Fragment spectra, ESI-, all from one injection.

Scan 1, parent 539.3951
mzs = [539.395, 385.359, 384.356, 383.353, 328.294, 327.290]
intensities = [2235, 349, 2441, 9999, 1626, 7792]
label = ["C31H55O7- (precursor)", "", "", "C24H47O3- (loss of C7H8O4)", "", "C20H39O3-"]
Annotation: Best ion formula, uncertain: C31H55O7-.

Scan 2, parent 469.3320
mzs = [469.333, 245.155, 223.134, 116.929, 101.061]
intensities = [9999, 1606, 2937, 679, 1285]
label = ["C30H45O4- (precursor)", "C16H21O2-", "C13H19O3-", "", "C5H9O2-"]
Annotation: Best ion formula, uncertain: C30H45O4-.

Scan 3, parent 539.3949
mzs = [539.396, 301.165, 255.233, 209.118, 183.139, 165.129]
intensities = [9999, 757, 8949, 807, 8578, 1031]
label = ["C31H55O7- (precursor)", "C15H25O6-", "C16H31O2-", "C12H17O3-", "C11H19O2-", "C11H17O-"]
Annotation: Best ion formula, uncertain: C31H55O7-.

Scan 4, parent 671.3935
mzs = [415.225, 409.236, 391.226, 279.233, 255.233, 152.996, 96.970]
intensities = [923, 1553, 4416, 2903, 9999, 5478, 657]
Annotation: Ranked ion formulas (unconfirmed): C35H60O10P- (100% of fragment height). Top candidate: [M-H]- of C35H61O10P. Under C35H60O10P-: peaks explained: 415.225 C21H36O6P-, 409.236 C19H38O7P-, 391.226 C19H36O6P-, 279.233 C18H31O2-, 255.233 C16H31O2-, 152.996 C3H6O5P-, 96.970 H2O4P-.

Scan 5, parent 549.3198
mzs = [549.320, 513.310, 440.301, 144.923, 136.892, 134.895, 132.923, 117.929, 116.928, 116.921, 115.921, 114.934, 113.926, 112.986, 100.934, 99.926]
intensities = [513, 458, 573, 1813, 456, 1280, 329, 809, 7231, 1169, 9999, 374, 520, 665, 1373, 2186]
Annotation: Ion formula C27H50O9P-; adduct and structure open. This scan alone may not settle the call. Much of the strong signal is not assigned to this ion.

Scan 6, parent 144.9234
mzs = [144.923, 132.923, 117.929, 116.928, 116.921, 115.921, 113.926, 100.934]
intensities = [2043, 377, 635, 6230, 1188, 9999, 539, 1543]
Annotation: Likely inorganic or metal-containing ion.

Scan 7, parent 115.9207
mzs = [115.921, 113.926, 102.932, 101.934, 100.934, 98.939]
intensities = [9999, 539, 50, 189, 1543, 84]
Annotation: Likely inorganic or metal-containing ion.

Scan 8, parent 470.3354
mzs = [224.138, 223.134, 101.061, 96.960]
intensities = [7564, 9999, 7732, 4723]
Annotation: Ion C30H45O4-, likely [M-H]- of C30H46O4; structure open. What was isolated is the M+1 isotope of that ion.
